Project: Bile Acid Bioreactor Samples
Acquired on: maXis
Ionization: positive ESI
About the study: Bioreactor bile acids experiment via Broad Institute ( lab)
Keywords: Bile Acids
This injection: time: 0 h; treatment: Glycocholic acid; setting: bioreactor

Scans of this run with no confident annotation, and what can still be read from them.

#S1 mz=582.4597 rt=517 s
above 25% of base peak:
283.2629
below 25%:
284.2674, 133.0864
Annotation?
Likely CCCCCCCCCCCCCCCC(=O)OCCOCCOCCOCCOCCOCCOCCO or a close isomer (C30H60O9, [M+NH4]+).
Peak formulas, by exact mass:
133.0864 C6H13O3+
283.2629 C18H35O2+
Candidates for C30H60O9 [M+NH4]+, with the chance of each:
CCCCCCCCCCCCCCCC(=O)OCCOCCOCCOCCOCCOCCOCCO: 0.75
other: 0.25

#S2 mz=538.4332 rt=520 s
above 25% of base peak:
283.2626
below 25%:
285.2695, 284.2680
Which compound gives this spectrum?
Likely CCCCCCCCCCCCCCCC(=O)OCCOCCOCCOCCOCCOCCO or a close isomer (C28H56O8, [M+NH4]+).
Peak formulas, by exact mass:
283.2626 C18H35O2+
Candidates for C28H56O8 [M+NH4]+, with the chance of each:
CCCCCCCCCCCCCCCC(=O)OCCOCCOCCOCCOCCOCCO: 0.71
other: 0.29

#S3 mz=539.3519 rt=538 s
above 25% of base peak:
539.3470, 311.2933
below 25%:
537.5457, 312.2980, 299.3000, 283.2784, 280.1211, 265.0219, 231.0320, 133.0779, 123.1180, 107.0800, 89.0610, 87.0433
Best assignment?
Small ions: 123.1180 C9H15+, 107.0800 C3H11N2O2+, 89.0610 C4H9O2+, 87.0433 C4H7O2+. No formula scored well. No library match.

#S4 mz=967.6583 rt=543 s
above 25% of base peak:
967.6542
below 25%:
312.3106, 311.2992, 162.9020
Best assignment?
Best ion formula, uncertain: C48H96NaO17+. This ion alone may not settle the call.

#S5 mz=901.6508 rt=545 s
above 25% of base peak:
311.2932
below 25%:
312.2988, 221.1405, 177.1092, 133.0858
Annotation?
Best ion formula, uncertain: C46H93O16+.
Peak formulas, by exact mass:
133.0858 C6H13O3+
221.1405 C10H21O5+
311.2932 C20H39O2+
Candidates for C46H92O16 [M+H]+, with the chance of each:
CCCCCCCCCCCCCCCCCC(=O)OCCOCCOCCOCCOCCOCCOCCOCCOCCOCCOCCOCCOCCOCCO: 0.49
other: 0.51

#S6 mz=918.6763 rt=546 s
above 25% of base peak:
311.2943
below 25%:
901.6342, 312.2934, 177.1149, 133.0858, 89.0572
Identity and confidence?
Tentatively CCCCCCCCCCCCCCCCCC(=O)OCCOCCOCCOCCOCCOCCOCCOCCOCCOCCOCCOCCOCCOCCO or a related isomer (C46H92O16, [M+NH4]+).
Peak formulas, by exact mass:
133.0858 C6H13O3+
311.2943 C20H39O2+
Candidates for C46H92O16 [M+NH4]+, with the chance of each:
CCCCCCCCCCCCCCCCCC(=O)OCCOCCOCCOCCOCCOCCOCCOCCOCCOCCOCCOCCOCCOCCO: 0.68
other: 0.32

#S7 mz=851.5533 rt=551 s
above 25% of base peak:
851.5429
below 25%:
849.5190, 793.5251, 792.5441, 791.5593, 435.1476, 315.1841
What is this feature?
Tentatively CCCCCCCCCCCCCCCCCC(=O)OCCOCCOCCOCCOCCOCCOCCOCCOCCOCCOCCOCCO or a related isomer (C42H84O14, [M+K]+). This ion alone may not settle the call.

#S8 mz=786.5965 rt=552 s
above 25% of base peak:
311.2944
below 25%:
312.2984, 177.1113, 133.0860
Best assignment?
Tentatively CCCCCCCCCCCCCCCCCC(=O)OCCOCCOCCOCCOCCOCCOCCOCCOCCOCCOCCO or a related isomer (C40H80O13, [M+NH4]+).
Peak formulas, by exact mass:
133.0860 C6H13O3+
177.1113 C8H17O4+
311.2944 C20H39O2+
Candidates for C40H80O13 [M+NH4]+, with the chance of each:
CCCCCCCCCCCCCCCCCC(=O)OCCOCCOCCOCCOCCOCCOCCOCCOCCOCCOCCO: 0.67
other: 0.33
